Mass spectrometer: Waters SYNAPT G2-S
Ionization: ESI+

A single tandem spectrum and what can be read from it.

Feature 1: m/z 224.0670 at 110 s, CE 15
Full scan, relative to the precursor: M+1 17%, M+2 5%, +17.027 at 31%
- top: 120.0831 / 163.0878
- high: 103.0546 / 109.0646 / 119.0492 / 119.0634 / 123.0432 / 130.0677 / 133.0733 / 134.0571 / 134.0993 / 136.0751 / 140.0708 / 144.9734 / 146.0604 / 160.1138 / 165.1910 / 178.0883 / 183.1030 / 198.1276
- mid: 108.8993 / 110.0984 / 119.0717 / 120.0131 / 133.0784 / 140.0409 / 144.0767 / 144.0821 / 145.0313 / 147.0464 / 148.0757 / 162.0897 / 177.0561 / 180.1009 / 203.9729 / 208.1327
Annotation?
Fragments with one fitting formula: 103.0546 C8H7+. Formula: undetermined. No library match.
